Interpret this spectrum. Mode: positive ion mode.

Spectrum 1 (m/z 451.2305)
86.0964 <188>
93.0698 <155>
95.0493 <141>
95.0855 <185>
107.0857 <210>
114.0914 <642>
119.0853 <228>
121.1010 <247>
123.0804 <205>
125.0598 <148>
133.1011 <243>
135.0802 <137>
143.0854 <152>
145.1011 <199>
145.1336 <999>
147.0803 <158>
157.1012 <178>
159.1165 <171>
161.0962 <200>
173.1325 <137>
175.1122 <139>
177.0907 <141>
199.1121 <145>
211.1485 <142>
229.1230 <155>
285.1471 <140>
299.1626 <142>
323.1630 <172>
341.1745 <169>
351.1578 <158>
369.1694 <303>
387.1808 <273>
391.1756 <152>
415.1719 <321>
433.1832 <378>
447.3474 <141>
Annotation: Low-mass fragments fit 173.1325 C13H17+, 159.1165 C12H15+, 145.1336 C7H17N2O+, 143.0854 C11H11+, 135.0802 C9H11O+, 125.0598 C7H9O2+, 123.0804 C8H11O+, 119.0853 C9H11+, 114.0914 C6H12NO+, 107.0857 C8H11+, 95.0855 C7H11+, 95.0493 C6H7O+, 93.0698 C7H9+, 86.0964 C5H12N+. No confident formula. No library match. Observed at 6.2 min.

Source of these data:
Source given for the study: environmental samples
MS platform: Q Exactive
Study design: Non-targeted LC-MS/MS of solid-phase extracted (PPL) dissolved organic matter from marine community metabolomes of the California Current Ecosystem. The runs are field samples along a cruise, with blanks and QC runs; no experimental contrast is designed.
Latitude and longitude as deposited: 34.85 N, 121.44 W
Extract: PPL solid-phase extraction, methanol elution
Material: seawater dissolved organic matter
Method: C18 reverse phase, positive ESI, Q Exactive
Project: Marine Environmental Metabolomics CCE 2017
